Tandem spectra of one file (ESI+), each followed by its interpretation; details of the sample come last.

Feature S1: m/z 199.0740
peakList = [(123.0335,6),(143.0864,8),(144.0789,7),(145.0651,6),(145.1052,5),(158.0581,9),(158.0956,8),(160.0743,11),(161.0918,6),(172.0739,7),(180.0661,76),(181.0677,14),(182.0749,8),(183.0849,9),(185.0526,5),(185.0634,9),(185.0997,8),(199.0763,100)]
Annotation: By mass alone: 143.0864 C11H11+. Retention time: 3.7 min.

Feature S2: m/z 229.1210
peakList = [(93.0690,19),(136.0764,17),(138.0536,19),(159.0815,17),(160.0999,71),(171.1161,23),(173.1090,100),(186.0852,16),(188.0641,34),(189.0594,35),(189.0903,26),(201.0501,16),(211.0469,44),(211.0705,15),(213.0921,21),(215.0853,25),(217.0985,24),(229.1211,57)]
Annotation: Unknown. Retention time: 4.1 min.

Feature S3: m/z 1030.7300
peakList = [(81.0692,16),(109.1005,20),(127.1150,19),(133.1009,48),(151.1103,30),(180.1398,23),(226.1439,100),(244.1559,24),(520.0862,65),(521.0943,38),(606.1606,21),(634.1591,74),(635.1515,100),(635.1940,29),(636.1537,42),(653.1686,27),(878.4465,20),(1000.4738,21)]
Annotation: By mass alone: 133.1009 C10H13+. Retention time: 6.0 min.

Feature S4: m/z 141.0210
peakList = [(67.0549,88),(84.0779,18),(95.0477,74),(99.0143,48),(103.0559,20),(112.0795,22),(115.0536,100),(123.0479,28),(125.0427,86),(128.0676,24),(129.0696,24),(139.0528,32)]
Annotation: Unassigned. Retention time: 3.6 min.

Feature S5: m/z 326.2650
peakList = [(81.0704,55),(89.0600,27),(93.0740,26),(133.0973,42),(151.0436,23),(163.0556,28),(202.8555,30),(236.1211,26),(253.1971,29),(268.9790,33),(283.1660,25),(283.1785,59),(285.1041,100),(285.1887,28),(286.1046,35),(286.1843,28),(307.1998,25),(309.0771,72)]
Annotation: By mass alone: 89.0600 C4H9O2+, 81.0704 C6H9+. Commonly read as 89.0600 (polyethylene glycol unit), though other structures fit. Retention time: 6.0 min.

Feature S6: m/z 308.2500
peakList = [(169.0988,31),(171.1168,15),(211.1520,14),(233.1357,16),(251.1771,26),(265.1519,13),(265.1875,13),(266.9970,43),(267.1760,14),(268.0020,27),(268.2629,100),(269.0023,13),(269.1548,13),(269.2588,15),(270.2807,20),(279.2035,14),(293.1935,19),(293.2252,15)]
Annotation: Likely siloxane background ion. This scan alone may not settle the call. Retention time: 6.0 min.

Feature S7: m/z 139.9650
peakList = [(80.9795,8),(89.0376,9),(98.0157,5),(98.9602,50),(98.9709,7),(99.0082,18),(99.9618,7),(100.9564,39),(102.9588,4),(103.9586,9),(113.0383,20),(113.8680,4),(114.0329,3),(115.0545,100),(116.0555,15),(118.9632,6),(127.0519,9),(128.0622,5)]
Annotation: No annotation. Retention time: 5.3 min.

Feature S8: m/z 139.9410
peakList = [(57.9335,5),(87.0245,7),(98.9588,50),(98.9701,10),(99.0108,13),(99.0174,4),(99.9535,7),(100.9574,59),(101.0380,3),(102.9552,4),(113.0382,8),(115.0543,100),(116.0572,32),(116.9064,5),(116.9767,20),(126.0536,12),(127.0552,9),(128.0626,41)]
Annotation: Not annotated. Retention time: 5.8 min.

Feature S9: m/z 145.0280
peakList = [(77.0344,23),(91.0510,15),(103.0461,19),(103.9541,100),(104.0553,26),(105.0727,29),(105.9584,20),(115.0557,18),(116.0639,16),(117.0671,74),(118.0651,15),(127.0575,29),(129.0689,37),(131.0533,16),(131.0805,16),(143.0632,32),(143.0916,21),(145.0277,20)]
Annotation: Unknown. Retention time: 4.3 min.

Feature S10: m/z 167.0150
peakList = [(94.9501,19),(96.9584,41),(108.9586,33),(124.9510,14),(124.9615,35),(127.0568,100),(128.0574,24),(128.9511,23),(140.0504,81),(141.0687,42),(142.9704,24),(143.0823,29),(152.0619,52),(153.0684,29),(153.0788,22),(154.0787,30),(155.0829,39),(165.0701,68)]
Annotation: Not annotated. Retention time: 4.7 min.

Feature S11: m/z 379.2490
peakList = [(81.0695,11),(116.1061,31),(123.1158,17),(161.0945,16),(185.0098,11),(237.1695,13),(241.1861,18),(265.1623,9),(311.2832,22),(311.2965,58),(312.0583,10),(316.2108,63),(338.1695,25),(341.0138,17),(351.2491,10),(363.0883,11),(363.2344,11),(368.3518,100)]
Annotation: Likely siloxane background ion. This scan alone may not settle the call. Retention time: 5.4 min.

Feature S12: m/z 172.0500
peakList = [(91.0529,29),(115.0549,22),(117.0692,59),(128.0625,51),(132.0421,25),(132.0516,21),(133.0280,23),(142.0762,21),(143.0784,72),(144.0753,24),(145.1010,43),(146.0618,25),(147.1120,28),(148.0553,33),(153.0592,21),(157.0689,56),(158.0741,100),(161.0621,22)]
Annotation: No annotation. Retention time: 3.7 min.

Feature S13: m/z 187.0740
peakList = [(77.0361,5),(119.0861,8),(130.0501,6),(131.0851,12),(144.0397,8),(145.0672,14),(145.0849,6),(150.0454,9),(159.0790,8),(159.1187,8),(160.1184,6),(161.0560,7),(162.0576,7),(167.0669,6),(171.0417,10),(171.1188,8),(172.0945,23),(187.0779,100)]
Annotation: Losses from the precursor: HF to 167.0669, CO to 159.0790. By mass alone: 131.0851 C10H11+, 119.0861 C9H11+. Retention time: 4.2 min.

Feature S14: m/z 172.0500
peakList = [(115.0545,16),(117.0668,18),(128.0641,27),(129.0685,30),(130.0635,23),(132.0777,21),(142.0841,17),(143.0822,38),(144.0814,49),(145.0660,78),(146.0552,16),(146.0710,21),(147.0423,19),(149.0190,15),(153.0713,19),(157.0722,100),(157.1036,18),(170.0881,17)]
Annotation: Unassigned. Retention time: 3.7 min.

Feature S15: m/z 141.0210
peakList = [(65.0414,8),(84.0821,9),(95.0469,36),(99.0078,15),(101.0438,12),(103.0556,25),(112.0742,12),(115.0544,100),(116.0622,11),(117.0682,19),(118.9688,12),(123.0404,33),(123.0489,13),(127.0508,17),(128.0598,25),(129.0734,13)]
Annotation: No annotation. Retention time: 3.5 min.

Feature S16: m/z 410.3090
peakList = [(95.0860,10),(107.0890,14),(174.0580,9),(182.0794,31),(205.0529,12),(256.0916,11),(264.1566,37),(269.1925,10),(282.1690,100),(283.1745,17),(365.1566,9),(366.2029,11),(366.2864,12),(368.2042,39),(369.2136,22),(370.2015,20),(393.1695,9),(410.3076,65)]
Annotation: By mass alone: 95.0860 C7H11+. Retention time: 4.8 min.

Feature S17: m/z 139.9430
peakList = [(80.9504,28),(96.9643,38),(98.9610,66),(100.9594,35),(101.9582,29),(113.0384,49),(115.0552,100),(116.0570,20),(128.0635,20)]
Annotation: No confident match or formula. Retention time: 4.7 min.

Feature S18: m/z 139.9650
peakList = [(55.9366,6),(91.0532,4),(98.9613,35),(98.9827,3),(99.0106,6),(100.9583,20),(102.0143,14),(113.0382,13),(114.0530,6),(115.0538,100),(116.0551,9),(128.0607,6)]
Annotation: Unknown. Retention time: 5.3 min.

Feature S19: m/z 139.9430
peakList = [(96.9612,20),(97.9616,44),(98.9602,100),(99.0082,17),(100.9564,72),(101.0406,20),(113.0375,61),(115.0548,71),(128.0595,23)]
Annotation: Not annotated. Retention time: 4.7 min.

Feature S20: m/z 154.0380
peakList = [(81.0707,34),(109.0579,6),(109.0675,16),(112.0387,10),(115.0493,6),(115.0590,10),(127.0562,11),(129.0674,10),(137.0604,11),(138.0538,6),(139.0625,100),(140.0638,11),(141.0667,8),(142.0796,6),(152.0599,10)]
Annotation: No confident match or formula. Retention time: 3.9 min.

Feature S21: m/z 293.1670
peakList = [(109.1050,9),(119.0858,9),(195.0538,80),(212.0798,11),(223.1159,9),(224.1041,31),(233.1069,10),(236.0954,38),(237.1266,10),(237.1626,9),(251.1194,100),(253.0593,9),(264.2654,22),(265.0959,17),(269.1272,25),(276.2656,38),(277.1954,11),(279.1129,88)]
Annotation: Losses from the precursor: C3H6 to 251.1194. By mass alone: 119.0858 C9H11+. Retention time: 5.0 min.

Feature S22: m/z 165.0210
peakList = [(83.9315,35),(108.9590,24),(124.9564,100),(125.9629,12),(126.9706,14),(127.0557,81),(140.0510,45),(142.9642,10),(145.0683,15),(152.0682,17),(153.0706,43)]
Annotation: Likely inorganic or metal-containing ion. Retention time: 5.3 min.

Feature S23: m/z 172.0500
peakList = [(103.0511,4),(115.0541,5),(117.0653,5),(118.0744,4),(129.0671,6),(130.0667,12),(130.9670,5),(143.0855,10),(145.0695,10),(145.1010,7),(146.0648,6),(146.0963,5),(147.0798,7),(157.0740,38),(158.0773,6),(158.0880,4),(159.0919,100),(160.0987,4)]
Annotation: Unknown. Retention time: 4.2 min.

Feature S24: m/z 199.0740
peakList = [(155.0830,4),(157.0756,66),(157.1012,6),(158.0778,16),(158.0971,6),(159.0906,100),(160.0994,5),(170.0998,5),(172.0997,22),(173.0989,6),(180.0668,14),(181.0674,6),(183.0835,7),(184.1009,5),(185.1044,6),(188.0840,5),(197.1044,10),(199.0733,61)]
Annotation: No confident match or formula. Retention time: 4.3 min.

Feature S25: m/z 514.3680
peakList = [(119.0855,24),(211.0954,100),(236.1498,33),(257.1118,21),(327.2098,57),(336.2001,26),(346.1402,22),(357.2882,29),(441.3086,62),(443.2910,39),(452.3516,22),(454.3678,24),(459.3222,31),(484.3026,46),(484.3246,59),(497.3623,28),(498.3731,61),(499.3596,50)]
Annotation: By mass alone: 119.0855 C9H11+. Retention time: 4.7 min.

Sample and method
Source: Lecanicillium psalliotae
MS platform: Xevo TQ MS
Sample: strain: H35; medium: brown rice
Project: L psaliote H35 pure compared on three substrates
Keywords: Hyperparasite fungi
